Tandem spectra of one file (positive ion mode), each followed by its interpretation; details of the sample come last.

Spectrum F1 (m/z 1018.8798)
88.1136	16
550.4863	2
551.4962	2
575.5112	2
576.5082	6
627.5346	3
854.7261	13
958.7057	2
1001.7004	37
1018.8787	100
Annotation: Best ion formula, uncertain: C66H116NO6+. This scan alone may not settle the call. Eluted at 10.3 min.

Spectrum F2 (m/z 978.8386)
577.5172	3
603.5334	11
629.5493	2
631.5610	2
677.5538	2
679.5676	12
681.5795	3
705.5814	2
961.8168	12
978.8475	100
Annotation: Best ion formula, uncertain: C63H110NO6+. The selected precursor is its M+2 isotope peak. Confidence 0.80. Eluted at 10.6 min.

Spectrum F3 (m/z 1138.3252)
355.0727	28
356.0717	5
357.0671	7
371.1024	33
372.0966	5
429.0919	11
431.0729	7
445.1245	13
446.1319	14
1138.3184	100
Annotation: Likely siloxane background ion. Confidence 0.95. Eluted at 10.6 min.

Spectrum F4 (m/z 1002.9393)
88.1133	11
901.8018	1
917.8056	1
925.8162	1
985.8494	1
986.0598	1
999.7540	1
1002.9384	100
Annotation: Best ion formula, uncertain: C64H124NO6+. This scan alone may not settle the call. Eluted at 11.1 min.

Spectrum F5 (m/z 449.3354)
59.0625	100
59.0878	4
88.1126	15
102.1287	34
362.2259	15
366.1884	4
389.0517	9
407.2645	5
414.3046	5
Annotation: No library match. Formula: undetermined. Fragments with one fitting formula: 102.1287 C6H16N+, 88.1126 C5H14N+. Eluted at 11.1 min.

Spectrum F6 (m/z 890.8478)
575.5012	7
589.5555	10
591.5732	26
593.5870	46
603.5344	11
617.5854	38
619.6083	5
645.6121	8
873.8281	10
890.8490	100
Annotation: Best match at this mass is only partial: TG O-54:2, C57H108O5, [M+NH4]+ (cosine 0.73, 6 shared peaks). Formula: undetermined. Eluted at 11.2 min.

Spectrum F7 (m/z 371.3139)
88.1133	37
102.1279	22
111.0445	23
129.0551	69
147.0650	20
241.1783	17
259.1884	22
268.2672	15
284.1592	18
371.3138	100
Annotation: Best ion formula, uncertain: C22H43O4+. This scan alone may not settle the call. Eluted at 11.5 min.

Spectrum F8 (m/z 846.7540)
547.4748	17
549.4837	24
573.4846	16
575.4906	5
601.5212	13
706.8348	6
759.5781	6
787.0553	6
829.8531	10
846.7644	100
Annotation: Composition C53H100NO6+; not identified further. Eluted at 12.5 min.

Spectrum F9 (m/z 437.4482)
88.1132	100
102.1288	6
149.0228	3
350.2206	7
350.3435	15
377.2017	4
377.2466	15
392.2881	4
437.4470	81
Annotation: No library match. Tentative formulas, best first: C28H57N2O+, score 0.23. Fragments with one fitting formula: 102.1288 C6H16N+, 88.1132 C5H14N+. Eluted at 12.9 min.

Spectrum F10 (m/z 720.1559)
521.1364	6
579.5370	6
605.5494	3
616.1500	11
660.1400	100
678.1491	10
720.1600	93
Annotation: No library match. Tentative formulas, best first: C35H30NO16+, score 0.65. Assuming C35H30NO16+: fragments: 678.1491 C33H28NO15+, 660.1400 C33H26NO14+, 616.1500 C32H26NO12+. Mass differences fit C2H2O to 678.1491. Eluted at 13.1 min.

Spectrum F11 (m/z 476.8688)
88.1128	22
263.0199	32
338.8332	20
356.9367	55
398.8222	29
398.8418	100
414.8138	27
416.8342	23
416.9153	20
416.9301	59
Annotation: Likely inorganic or metal-containing ion. Confidence 0.65. Eluted at 13.6 min.

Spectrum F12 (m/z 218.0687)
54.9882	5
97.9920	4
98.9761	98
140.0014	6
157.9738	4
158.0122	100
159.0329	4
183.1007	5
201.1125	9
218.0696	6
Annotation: Probably not a sample metabolite as such: calcium adduct ion, CaC7H16NO4+. Confidence 0.62. Eluted at 14.2 min.

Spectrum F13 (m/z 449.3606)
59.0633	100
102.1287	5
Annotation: Best ion formula, uncertain: C26H50NaO4+. This ion alone may not settle the call. Eluted at 14.7 min.

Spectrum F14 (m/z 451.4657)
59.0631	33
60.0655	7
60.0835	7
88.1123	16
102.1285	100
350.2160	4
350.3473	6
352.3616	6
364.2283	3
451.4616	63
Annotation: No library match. Formula: undetermined. Fragments with one fitting formula: 102.1285 C6H16N+, 88.1123 C5H14N+. Eluted at 16.0 min.

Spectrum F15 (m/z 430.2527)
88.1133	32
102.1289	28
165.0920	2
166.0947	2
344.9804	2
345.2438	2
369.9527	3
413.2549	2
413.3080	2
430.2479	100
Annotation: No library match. Formula: undetermined. Fragments with one fitting formula: 165.0920 C10H13O2+, 102.1289 C6H16N+. Eluted at 16.5 min.

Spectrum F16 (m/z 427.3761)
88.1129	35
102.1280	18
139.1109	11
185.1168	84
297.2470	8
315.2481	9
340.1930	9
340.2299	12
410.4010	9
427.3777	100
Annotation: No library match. Formula: undetermined. Fragments with one fitting formula: 102.1280 C6H16N+, 88.1129 C5H14N+. Eluted at 16.5 min.

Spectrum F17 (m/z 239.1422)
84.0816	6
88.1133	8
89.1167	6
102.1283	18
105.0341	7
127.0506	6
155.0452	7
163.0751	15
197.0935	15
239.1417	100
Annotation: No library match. Formula: undetermined. Fragments with one fitting formula: 102.1283 C6H16N+. Eluted at 16.9 min.

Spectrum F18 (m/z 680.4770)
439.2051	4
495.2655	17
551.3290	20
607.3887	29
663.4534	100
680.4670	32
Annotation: Likely Tris(2,4-di-tert-butylphenyl)phosphate, CC(C)(C)c1ccc(OP(=O)(Oc2ccc(C(C)(C)C)cc2C(C)(C)C)Oc2ccc(C(C)(C)C)cc2C(C)(C)C)c(C(C)(C)C)c1 (C42H63O4P, [M+NH4]+). Class: Organic phosphoric acids and derivatives. Confidence 0.73. Eluted at 17.4 min.
Peaks: 439.2051 = C26H32O4P+; 495.2655 = C30H40O4P+; 551.3290 = C34H48O4P+; 663.4534 = C42H64O4P+
Ranked candidates for C42H63O4P [M+NH4]+: Tris(2,4-di-tert-butylphenyl)phosphate, CC(C)(C)c1ccc(OP(=O)(Oc2ccc(C(C)(C)C)cc2C(C)(C)C)Oc2ccc(C(C)(C)C)cc2C(C)(C)C)c(C(C)(C)C)c1 0.73; tris(3,5-ditert-butylphenyl) phosphate, CC(C)(C)c1cc(OP(=O)(Oc2cc(C(C)(C)C)cc(C(C)(C)C)c2)Oc2cc(C(C)(C)C)cc(C(C)(C)C)c2)cc(C(C)(C)C)c1 0.04; none of these 0.23

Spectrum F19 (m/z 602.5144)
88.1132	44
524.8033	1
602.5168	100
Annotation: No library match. Tentative formulas, best first: C38H68NO4+, score 0.51. Fragments with one fitting formula: 88.1132 C5H14N+. Eluted at 17.7 min.

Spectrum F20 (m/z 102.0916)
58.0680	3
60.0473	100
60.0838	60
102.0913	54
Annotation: Best ion formula, uncertain: C5H12NO+. Eluted at 19.4 min.

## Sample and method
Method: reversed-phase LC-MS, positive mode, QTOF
Run type: pooled QC
Data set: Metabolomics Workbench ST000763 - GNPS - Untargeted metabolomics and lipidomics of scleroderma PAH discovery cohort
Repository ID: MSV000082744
